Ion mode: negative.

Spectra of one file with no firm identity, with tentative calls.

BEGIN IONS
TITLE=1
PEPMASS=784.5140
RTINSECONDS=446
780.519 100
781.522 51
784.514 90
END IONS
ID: Ion formula C42H75NO10P-; adduct and structure open. Another ion of the same compound would help confirm this. Some main peaks are unassigned, so the spectrum may be mixed.

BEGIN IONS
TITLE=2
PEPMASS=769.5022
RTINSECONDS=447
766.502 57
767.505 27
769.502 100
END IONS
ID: Ion formula C42H74O10P-; adduct and structure open. This scan alone may not settle the call.

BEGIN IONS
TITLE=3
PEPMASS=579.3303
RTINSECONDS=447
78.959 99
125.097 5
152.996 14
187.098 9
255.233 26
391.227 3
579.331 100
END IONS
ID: Likely the lipid PA 25:1;O2 (C28H53O10P, [M-H]-). Confidence 0.87.
Peak assignments: 78.959: O3P-; 125.097: C8H13O-; 152.996: C3H6O5P-; 187.098: C9H15O4-; 255.233: C16H31O2-; 579.331: C28H52O10P- (precursor)

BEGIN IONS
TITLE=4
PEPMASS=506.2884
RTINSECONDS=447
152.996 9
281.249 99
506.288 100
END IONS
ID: C24H45NO8P-; most likely C24H46NO8P as [M-H]-. No structure assigned. Confidence 0.98.
Peak assignments: 152.996: C3H6O5P-; 281.249: C18H33O2-; 506.288: C24H45NO8P- (precursor)
Candidates for C24H46NO8P [M-H]-, with the chance of each: CCCCCCCCC=CCCCCCCCC(=O)OCC(O)COP(=O)(O)OCCNC=O (in silico) (13%); CCCCCCCCC=CCCCCCCCC(=O)OCC(C)OP(=O)(O)OCC(N)C(=O)O (6%); other (81%)

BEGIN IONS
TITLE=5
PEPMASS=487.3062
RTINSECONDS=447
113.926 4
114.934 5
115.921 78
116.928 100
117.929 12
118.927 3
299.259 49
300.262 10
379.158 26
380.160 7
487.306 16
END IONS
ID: Ion formula C29H43O6-; adduct and structure open. This scan alone may not settle the call. Some main peaks are unassigned, so the spectrum may be mixed.

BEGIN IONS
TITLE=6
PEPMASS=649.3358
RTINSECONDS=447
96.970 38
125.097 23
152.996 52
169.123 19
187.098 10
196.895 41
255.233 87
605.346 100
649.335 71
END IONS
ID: Tentatively the lipid PA 28:3;O4 (C31H55O12P, [M-H]-). This scan alone may not settle the call. Confidence 0.61.
Peak assignments: 96.970: H2O4P-; 125.097: C8H13O-; 152.996: C3H6O5P-; 169.123: C10H17O2-; 187.098: C9H15O4-; 255.233: C16H31O2-; 605.346: C30H54O10P- (CO2 lost); 649.335: C31H54O12P- (precursor)

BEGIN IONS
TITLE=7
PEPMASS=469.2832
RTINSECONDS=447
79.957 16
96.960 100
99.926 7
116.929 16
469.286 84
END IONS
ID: C22H45O8S-; most likely C22H46O8S as [M-H]-. No structure assigned. Class: Organic sulfuric acids and derivatives. This scan alone may not settle the call. Confidence 0.88.
Peak assignments: 96.960: HO4S-; 469.286: C22H45O8S- (precursor)
Candidates for C22H46O8S [M-H]-, with the chance of each: CCCCCCCCCCCCCCOCCOCCOCCOCCOS(=O)(=O)O (41%); other (59%)

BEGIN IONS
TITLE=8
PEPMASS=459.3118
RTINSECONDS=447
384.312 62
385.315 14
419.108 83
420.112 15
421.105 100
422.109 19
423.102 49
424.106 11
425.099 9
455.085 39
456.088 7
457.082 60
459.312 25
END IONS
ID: Ion formula C28H43O5-; adduct and structure open. Another ion of the same compound would help confirm this. Some main peaks are unassigned, so the spectrum may be mixed.

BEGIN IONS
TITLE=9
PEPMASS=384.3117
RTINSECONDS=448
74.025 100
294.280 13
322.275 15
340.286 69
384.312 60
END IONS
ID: [M-H]- of C22H43NO4; probably 3-hydroxy-2-(octadecanoylamino)butanoic acid, CCCCCCCCCCCCCCCCCC(=O)NC(C(=O)O)C(C)O or a near isomer. Class: Carboxylic acids and derivatives. Confidence 0.83.
Peak assignments: 74.025: C2H4NO2-; 294.280: C19H36NO- (C3H6O3 lost); 322.275: C20H36NO2- (C2H6O2 lost); 340.286: C20H38NO3- (C2H4O lost); 384.312: C22H42NO4- (precursor)
Candidates for C22H43NO4 [M-H]-, with the chance of each: 3-hydroxy-2-(octadecanoylamino)butanoic acid, CCCCCCCCCCCCCCCCCC(=O)NC(C(=O)O)C(C)O (83%); other (17%)

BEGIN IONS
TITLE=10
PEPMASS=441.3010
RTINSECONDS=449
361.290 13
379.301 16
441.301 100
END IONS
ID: C28H41O4-; most likely C28H42O4 as [M-H]-. No structure assigned. Class: Steroids and steroid derivatives. Confidence 0.98.
Peak assignments: 361.290: C27H37- (CH4O4 lost); 379.301: C27H39O- (CH2O3 lost); 441.301: C28H41O4- (precursor)

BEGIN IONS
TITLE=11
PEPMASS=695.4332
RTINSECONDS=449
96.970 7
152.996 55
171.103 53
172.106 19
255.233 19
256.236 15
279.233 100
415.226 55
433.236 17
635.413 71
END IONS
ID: Tentatively the lipid PC 25:1;O (C33H64NO9P, [M+HCOO]-). What was isolated is the M+1 isotope of that ion. Confidence 0.54.

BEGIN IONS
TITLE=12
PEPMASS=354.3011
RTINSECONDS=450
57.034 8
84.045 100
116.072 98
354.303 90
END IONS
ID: C21H40NO3-; most likely C21H41NO3 as [M-H]-. No structure assigned. Confidence 0.78.
Peak assignments: 57.034: C3H5O-; 84.045: C4H6NO-; 116.072: C5H10NO2-; 354.303: C21H40NO3- (precursor)

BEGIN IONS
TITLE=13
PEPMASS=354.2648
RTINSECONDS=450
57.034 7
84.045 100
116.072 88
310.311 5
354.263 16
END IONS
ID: Best ion formula, uncertain: C20H36NO4-. Confidence 0.81.
Peak assignments: 57.034: C3H5O-; 84.045: C4H6NO-; 116.072: C5H10NO2-; 354.263: C20H36NO4- (precursor)

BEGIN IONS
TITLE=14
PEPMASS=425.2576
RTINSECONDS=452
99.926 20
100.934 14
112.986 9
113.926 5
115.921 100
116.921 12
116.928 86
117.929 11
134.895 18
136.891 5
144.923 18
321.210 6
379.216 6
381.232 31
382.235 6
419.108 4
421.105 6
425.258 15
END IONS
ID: Ion formula C20H41O7S-; adduct and structure open. This scan alone may not settle the call. Some main peaks are unassigned, so the spectrum may be mixed.

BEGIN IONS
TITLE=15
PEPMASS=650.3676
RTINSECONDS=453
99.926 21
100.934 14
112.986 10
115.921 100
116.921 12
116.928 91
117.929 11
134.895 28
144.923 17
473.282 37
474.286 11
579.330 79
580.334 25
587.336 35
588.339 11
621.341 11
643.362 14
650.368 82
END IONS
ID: Ion formula C31H57NO11P-; adduct and structure open. This scan alone may not settle the call. Some main peaks are unassigned, so the spectrum may be mixed.

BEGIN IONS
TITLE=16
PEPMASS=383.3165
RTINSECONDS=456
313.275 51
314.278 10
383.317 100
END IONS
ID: C23H43O4-; most likely C23H44O4 as [M-H]-. No structure assigned. Class: Fatty Acyls. Confidence 0.79.
Peak assignments: 313.275: C19H37O3- (C4H6O lost); 383.317: C23H43O4- (precursor)

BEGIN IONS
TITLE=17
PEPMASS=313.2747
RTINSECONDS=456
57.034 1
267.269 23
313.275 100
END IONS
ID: Ion formula C19H37O3-; adduct and structure open. Class: Fatty Acyls. Confidence 1.00.
Peak assignments: 57.034: C3H5O-; 267.269: C18H35O- (CH2O2 lost); 313.275: C19H37O3- (precursor)

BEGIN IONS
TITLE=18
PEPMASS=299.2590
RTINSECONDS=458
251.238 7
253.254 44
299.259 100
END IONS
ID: Ion formula C18H35O3-; adduct and structure open. Class: Fatty Acyls. Confidence 1.00.
Peak assignments: 251.238: C17H31O- (CH4O2 lost); 253.254: C17H33O- (CH2O2 lost); 299.259: C18H35O3- (precursor)

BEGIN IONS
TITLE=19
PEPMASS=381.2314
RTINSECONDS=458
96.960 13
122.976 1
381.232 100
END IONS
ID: C18H37O6S-; most likely C18H38O6S as [M-H]-. No structure assigned. Confidence 1.00.
Peak assignments: 96.960: HO4S-; 122.976: C2H3O4S-; 381.232: C18H37O6S- (precursor)
Candidates for C18H38O6S [M-H]-, with the chance of each: 2-(2-tetradecoxyethoxy)ethyl hydrogen sulfate, CCCCCCCCCCCCCCOCCOCCOS(=O)(=O)O (30%); other (70%)

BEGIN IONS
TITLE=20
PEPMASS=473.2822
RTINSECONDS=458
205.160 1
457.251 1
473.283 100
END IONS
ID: C28H42O4P-; most likely C28H43O4P as [M-H]-. No structure assigned. This scan alone may not settle the call. Confidence 0.92.
Peak assignments: 205.160: C14H21O-; 457.251: C27H38O4P- (CH4 lost); 473.283: C28H42O4P- (precursor)
Candidates for C28H43O4P [M-H]-, with the chance of each: CC(C)(C)c1cc(-c2cc(C(C)(C)C)cc(C(C)(C)C)c2OP(O)O)c(O)c(C(C)(C)C)c1 (12%); bis(3,5-ditert-butyl-4-hydroxyphenyl)phosphinic acid, CC(C)(C)c1cc(P(=O)(O)c2cc(C(C)(C)C)c(O)c(C(C)(C)C)c2)cc(C(C)(C)C)c1O (10%); bis(3,5-ditert-butylphenyl) hydrogen phosphate, CC(C)(C)c1cc(OP(=O)(O)Oc2cc(C(C)(C)C)cc(C(C)(C)C)c2)cc(C(C)(C)C)c1 (3%); CC(C)(C)c1cc(-c2cc(C(C)(C)C)c(OP(O)O)c(C(C)(C)C)c2)cc(C(C)(C)C)c1O (in silico) (3%); other (72%)

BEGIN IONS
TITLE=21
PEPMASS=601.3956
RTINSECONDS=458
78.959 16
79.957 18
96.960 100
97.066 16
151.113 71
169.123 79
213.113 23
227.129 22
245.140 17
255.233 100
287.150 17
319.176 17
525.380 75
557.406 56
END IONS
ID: C32H57O10-; most likely C32H58O10 as [M-H]-. No structure assigned. Confidence 0.74.
Peak assignments: 97.066: C6H9O-; 151.113: C10H15O-; 169.123: C10H17O2-; 213.113: C11H17O4-; 227.129: C12H19O4-; 245.140: C12H21O5-; 255.233: C16H31O2-; 287.150: C14H23O6-; 319.176: C15H27O7-; 525.380: C30H53O7- (C2H4O3 lost); 557.406: C31H57O8- (CO2 lost)

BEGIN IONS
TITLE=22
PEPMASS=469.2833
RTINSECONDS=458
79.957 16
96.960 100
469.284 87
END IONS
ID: [M-H]- of C22H46O8S; a weak lead is CCCCCCCCCCCCCCOCCOCCOCCOCCOS(=O)(=O)O or something close to it. Class: Organic sulfuric acids and derivatives. Confidence 0.51.
Peak assignments: 96.960: HO4S-; 469.284: C22H45O8S- (precursor)
Candidates for C22H46O8S [M-H]-, with the chance of each: CCCCCCCCCCCCCCOCCOCCOCCOCCOS(=O)(=O)O (51%); other (49%)

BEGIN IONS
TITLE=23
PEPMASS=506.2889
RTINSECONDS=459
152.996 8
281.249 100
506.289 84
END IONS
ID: C24H45NO8P-; most likely C24H46NO8P as [M-H]-. No structure assigned. Class: Glycerophospholipids. Confidence 0.98.
Peak assignments: 152.996: C3H6O5P-; 281.249: C18H33O2-; 506.289: C24H45NO8P- (precursor)
Candidates for C24H46NO8P [M-H]-, with the chance of each: CCCCCCCCC=CCCCCCCCC(=O)OCC(O)COP(=O)(O)OCCNC=O (in silico) (13%); CCCCCCCCC=CCCCCCCCC(=O)OCC(C)OP(=O)(O)OCC(N)C(=O)O (6%); other (81%)

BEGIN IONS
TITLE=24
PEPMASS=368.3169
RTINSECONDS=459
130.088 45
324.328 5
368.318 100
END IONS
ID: C22H42NO3-; most likely C22H43NO3 as [M-H]-. No structure assigned. Class: Carboxylic acids and derivatives. Confidence 1.00.
Peak assignments: 130.088: C6H12NO2-; 324.328: C21H42NO- (CO2 lost); 368.318: C22H42NO3- (precursor)
Candidates for C22H43NO3 [M-H]-, with the chance of each: Leu-C16:0, CCCCCCCCCCCCCCCC(=O)NC(CC(C)C)C(=O)O (30%); N-Palmitoyl isoleucine, CCCCCCCCCCCCCCCC(=O)NC(C(=O)O)C(C)CC (13%); 6-(hexadecanoylamino)hexanoic acid, CCCCCCCCCCCCCCCC(=O)NCCCCCC(=O)O (4%); other (53%)

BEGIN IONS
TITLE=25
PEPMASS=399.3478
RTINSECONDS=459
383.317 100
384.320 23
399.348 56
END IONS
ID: Ion formula C24H47O4-; adduct and structure open. This scan alone may not settle the call. Confidence 0.98.
Peak assignments: 383.317: C23H43O4- (CH4 lost); 399.348: C24H47O4- (precursor)
